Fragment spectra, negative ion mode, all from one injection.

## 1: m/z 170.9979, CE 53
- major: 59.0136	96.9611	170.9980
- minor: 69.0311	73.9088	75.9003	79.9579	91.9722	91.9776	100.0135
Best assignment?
Best ion formula, uncertain: C3H7O6S-. (p = 0.82). RT 9.0 min.
Annotated peaks: 59.0136 C2H3O2- | 96.9611 HO4S- (C3H6O2 lost) | 170.9980 precursor

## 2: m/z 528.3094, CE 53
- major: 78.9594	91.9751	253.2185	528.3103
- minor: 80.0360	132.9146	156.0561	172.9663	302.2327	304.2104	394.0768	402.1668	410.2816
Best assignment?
Best ion formula, uncertain: C27H47NO7P-. This scan alone may not settle the call. (p = 0.71). RT 9.2 min.
Annotated peaks: 78.9594 O3P- | 80.0360 CH6NO3- | 253.2185 C16H29O2- | 528.3103 precursor

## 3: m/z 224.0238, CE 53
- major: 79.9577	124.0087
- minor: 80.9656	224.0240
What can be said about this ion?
Reads as calcium adduct ion (CaC8H10NO4-). (p = 0.66). RT 9.0 min.

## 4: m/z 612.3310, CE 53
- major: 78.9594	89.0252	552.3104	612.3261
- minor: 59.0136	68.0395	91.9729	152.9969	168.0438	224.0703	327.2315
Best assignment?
Tentative formulas, best first: C31H51NO9P- 0.66. If right, neutral C31H52NO9P, [M-H]-. Under C31H51NO9P-: fragment formulas: 552.3104 C29H47NO7P-, 224.0703 C7H15NO5P-, 152.9969 C3H6O5P-, 89.0252 C3H5O3-, 78.9594 O3P-, 59.0136 C2H3O2-. RT 9.1 min.

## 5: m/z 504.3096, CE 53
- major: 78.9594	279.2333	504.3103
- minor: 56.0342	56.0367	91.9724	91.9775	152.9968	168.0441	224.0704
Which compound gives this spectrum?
Best ion formula, uncertain: C25H47NO7P-. (p = 0.66). RT 9.2 min.
Annotated peaks: 78.9594 O3P- | 152.9968 C3H6O5P- | 168.0441 C4H11NO4P- | 279.2333 C18H31O2- | 504.3103 precursor
Chance of each structure for C25H48NO7P [M-H]-: CCCCCC=CCC=CCCCCCCCC(=O)OCC(O)COP(=O)(O)OCCN(C)C (in silico), p=0.15 | not listed, p=0.85

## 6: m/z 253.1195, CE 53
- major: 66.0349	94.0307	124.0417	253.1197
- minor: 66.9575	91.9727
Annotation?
No confident match or formula. RT 9.0 min.

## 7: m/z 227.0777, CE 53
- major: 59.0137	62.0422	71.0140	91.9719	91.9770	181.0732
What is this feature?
Best ion formula, uncertain: C7H15O8-. Some main peaks are unassigned, so the spectrum may be mixed. RT 9.1 min.

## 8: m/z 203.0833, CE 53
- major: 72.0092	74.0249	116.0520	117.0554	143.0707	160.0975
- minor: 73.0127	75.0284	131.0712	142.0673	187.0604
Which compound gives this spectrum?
Unassigned. RT 9.0 min.

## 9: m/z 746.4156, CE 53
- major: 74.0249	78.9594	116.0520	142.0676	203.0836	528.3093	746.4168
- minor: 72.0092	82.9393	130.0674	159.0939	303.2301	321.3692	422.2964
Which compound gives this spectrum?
Unknown. RT 9.0 min.

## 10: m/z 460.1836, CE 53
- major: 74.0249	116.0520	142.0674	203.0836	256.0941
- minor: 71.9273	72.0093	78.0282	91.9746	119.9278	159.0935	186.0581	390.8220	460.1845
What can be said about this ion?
Unknown. RT 9.0 min.

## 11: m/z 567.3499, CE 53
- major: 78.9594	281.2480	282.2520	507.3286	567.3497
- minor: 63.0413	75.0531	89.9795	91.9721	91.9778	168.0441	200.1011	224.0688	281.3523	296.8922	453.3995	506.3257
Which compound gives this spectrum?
Best ion formula, uncertain: C27H53NO9P-. What was isolated is the M+1 isotope of that ion. RT 9.1 min.

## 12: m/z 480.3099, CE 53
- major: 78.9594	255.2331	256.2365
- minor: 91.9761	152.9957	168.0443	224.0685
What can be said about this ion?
Best ion formula, uncertain: C23H47NO7P-. (p = 0.50). RT 9.2 min.
Annotated peaks: 78.9594 O3P- | 255.2331 C16H31O2-

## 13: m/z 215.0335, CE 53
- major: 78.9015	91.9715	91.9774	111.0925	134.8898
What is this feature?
Reads as inorganic or metal-containing ion. (p = 0.65). RT 9.1 min.

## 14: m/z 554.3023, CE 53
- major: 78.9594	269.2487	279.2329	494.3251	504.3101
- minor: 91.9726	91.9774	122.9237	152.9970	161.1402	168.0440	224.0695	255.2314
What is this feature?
Tentative formulas, best first: C25H50NO8P2- 0.30. The spectrum may be mixed. RT 9.2 min.

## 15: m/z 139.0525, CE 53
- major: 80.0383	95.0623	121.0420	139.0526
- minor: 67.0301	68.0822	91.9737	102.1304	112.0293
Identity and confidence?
Losses from the precursor: H2O to 121.0420, CO2 to 95.0623. RT 9.0 min.

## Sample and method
Species: Rattus norvegicus
Acquired on: Thermo Q Exactive Orbitrap
Study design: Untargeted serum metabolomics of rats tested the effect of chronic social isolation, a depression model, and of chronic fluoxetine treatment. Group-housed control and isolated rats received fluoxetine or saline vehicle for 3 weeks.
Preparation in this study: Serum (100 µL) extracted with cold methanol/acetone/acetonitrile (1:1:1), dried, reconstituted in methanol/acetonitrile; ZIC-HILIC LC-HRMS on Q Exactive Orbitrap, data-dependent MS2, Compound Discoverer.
Time: 3 weeks treatment
Treatment: vehicle (saline)
Material: serum
Health: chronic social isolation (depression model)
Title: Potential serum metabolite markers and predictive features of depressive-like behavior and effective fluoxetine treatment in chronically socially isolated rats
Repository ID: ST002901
